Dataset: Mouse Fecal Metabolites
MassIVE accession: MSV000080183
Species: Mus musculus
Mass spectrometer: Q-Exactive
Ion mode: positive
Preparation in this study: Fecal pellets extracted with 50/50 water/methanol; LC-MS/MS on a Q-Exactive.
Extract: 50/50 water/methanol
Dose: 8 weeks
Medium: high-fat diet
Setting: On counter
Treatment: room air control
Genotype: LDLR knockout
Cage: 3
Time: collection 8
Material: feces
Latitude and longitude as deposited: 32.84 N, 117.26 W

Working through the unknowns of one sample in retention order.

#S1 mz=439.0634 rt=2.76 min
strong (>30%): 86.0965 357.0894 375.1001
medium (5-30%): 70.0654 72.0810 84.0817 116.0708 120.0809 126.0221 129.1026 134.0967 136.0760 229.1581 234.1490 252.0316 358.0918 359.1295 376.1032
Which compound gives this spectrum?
Low-mass fragments fit 136.0760 C8H10NO+, 134.0967 C9H12N+, 129.1026 C6H13N2O+, 120.0809 C8H10N+, 116.0708 C5H10NO2+, 86.0965 C5H12N+, 84.0817 C5H10N+, 72.0810 C4H10N+, 70.0654 C4H8N+. Often a marker: 120.0809 (phenylalanine immonium), 86.0965 (leucine or isoleucine immonium), 70.0654 (proline immonium); isomers are possible. No confident formula. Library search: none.

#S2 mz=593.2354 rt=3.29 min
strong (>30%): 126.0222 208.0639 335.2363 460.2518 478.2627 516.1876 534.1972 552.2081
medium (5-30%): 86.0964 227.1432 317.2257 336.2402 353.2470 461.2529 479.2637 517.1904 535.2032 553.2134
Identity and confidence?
Low-mass fragments fit 86.0964 C5H12N+. Often a marker: 86.0964 (leucine or isoleucine immonium); isomers are possible. No confident formula. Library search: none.

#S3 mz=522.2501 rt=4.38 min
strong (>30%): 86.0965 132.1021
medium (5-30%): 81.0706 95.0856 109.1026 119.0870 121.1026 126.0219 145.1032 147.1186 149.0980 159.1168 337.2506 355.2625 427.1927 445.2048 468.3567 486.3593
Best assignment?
Low-mass fragments fit 159.1168 C12H15+, 132.1021 C6H14NO2+, 95.0856 C7H11+, 86.0965 C5H12N+, 81.0706 C6H9+. Often a marker: 86.0965 (leucine or isoleucine immonium); isomers are possible. No confident formula. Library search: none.

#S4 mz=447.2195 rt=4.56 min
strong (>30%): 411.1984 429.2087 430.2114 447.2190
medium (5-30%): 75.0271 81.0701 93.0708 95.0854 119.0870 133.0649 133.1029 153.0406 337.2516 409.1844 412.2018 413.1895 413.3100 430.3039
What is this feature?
Losses from the precursor: H2O to 429.2087, 2 H2O to 411.1984. Low-mass fragments fit 95.0854 C7H11+, 93.0708 C7H9+, 81.0701 C6H9+. No confident formula. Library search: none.

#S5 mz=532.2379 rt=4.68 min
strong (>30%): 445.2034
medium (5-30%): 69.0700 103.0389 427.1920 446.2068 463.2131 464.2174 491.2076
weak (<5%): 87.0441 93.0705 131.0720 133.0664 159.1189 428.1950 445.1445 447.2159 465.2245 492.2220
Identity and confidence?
Low-mass fragments fit 103.0389 C4H7O3+, 69.0700 C5H9+. No confident formula. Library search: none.

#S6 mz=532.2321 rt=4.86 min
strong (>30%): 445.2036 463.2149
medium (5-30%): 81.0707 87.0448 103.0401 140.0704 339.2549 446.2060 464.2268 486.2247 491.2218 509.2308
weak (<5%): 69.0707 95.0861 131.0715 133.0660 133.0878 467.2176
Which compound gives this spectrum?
Low-mass fragments fit 87.0448 C4H7O2+, 81.0707 C6H9+. No confident formula. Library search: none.

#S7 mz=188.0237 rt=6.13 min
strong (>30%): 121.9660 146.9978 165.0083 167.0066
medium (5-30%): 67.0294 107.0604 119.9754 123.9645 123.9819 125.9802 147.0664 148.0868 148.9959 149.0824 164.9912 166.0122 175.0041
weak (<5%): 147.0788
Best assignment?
Reads as iron adduct ion (FeC5H12N2O2+).

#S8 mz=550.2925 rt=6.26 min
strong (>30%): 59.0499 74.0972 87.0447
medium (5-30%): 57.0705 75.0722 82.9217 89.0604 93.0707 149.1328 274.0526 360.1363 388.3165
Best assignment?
Low-mass fragments fit 149.1328 C11H17+, 93.0707 C7H9+, 89.0604 C4H9O2+, 87.0447 C4H7O2+, 74.0972 C4H12N+, 59.0499 C3H7O+, 57.0705 C4H9+. Often a marker: 89.0604 (polyethylene glycol unit); isomers are possible. No confident formula. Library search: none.

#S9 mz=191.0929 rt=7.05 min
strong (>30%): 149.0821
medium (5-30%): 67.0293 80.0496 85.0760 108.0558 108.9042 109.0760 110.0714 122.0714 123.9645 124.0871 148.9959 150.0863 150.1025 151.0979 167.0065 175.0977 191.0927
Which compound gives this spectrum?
Ion C9H11N4O+, likely [M+H]+ of C9H10N4O; structure open.
Annotated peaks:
67.0293: C3H3N2+
80.0496: C5H6N+
108.0558: C5H6N3+ (loss of C4H5NO)
109.0760: C6H9N2+ (loss of C3H2N2O)
110.0714: C5H8N3+ (loss of C4H3NO)
122.0714: C6H8N3+ (loss of C3H3NO)
124.0871: C6H10N3+ (loss of C3HNO)
149.0821: C7H9N4+ (loss of C2H2O)
191.0927: C9H11N4O+ precursor

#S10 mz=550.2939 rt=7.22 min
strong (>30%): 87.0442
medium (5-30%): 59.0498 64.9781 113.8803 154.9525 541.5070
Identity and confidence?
Low-mass fragments fit 87.0442 C4H7O2+, 59.0498 C3H7O+. Formula candidates: C29H45NO7P+ 0.13. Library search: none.
